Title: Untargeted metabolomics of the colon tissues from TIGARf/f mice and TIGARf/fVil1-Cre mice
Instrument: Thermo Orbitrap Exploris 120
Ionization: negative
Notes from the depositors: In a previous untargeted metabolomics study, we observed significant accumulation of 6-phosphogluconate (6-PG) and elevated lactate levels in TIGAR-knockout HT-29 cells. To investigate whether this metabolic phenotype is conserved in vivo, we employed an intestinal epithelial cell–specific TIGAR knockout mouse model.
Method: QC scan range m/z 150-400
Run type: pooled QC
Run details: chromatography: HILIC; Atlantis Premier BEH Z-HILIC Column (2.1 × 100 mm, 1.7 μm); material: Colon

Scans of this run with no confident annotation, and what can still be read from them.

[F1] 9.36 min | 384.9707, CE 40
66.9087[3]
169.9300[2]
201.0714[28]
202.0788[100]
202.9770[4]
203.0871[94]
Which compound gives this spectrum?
Formula candidates: C16H11Cl2O5S-, score 0.17.

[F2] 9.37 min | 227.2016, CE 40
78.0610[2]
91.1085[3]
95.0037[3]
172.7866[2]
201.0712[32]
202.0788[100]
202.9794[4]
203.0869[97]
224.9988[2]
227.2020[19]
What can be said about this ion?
Composition C14H27O2-; not identified further. Some main peaks are unassigned, so the spectrum may be mixed.

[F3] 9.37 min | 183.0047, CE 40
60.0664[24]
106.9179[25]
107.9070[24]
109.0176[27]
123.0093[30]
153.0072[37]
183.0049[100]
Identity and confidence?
Composition C6H3N2O5-; not identified further.

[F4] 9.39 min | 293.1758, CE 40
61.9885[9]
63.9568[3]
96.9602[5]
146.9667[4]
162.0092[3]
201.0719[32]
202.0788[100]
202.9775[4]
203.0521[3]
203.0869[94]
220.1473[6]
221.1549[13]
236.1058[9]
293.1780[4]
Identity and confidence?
Best ion formula, uncertain: C17H25O4-. Some main peaks are unassigned, so the spectrum may be mixed.

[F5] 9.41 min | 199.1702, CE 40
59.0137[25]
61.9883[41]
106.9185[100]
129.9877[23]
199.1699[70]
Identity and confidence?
Best ion formula, uncertain: C12H23O2-. Some main peaks are unassigned, so the spectrum may be mixed. The spectrum may be mixed.

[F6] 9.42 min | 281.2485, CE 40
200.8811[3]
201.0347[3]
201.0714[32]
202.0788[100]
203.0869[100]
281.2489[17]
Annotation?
Composition C18H33O2-; not identified further. Some main peaks are unassigned, so the spectrum may be mixed.

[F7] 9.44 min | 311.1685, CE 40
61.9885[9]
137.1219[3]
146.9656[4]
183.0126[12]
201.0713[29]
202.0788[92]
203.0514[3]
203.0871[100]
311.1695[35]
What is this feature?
Best ion formula, uncertain: C17H27O3S-. Some main peaks are unassigned, so the spectrum may be mixed.

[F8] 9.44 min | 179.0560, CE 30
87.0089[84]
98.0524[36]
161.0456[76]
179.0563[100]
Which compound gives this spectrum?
Likely formula C6H12O6 ([M-H]-, ion C6H11O6-). Estimated probability 0.86.
Annotated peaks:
  m/z 87.0089 C3H3O3- (C3H8O3 lost)
  m/z 161.0456 C6H9O5- (H2O lost)
  m/z 179.0563 C6H11O6- precursor
Candidates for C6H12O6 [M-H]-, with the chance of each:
  myo-Inositol, OC1C(O)C(O)C(O)C(O)C1O (0.34)
  3-deoxy-arabino-hexonic acid, O=C(O)C(O)CC(O)C(O)CO (0.05)
  something else (0.61)

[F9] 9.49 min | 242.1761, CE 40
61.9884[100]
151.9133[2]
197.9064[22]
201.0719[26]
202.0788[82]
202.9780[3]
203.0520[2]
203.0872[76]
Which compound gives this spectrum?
Best ion formula, uncertain: C13H24NO3-. Some main peaks are unassigned, so the spectrum may be mixed.

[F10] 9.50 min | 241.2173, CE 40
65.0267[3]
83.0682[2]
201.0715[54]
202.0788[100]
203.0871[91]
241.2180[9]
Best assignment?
Composition C15H29O2-; not identified further. Some main peaks are unassigned, so the spectrum may be mixed.

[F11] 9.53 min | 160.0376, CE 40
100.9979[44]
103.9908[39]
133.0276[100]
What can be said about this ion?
Likely formula C5H3N7 ([M-H]-, ion C5H2N7-). This scan alone may not settle the call. Estimated probability 0.92.
Candidates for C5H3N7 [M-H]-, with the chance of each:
  N#CNc1nc(N)nc(C#N)n1 (in silico) (0.11)
  [4-(cyanoamino)-1,3,5-triazin-2-yl]cyanamide, N#CNc1ncnc(NC#N)n1 (0.06)
  N#Cc1nnc2ncnn2c1N (0.04)
  N#Cc1nc(-n2cnnc2)n[nH]1 (in silico) (0.03)
  something else (0.76)

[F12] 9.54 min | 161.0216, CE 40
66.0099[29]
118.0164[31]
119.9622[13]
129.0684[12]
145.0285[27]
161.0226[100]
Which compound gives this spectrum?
Likely formula C5H2N6O ([M-H]-, ion C5HN6O-). This scan alone may not settle the call. Estimated probability 0.72.

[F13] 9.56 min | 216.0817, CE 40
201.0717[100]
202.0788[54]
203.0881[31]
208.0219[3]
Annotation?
Likely formula C16H11N ([M-H]-, ion C16H10N-).

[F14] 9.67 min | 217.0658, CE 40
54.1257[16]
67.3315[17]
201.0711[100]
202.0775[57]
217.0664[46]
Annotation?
Best ion formula, uncertain: C16H9O-.

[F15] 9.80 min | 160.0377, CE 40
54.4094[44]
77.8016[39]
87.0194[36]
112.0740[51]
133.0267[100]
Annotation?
Best ion formula, uncertain: C5H2N7-. Some main peaks are unassigned, so the spectrum may be mixed.

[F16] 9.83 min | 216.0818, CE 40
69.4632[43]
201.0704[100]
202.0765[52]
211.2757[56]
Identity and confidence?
Composition C16H10N-; not identified further. Some main peaks are unassigned, so the spectrum may be mixed.

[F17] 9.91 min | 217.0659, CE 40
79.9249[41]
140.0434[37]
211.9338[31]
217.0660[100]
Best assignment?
Best ion formula, uncertain: C16H9O-. This scan alone may not settle the call. Some main peaks are unassigned, so the spectrum may be mixed.
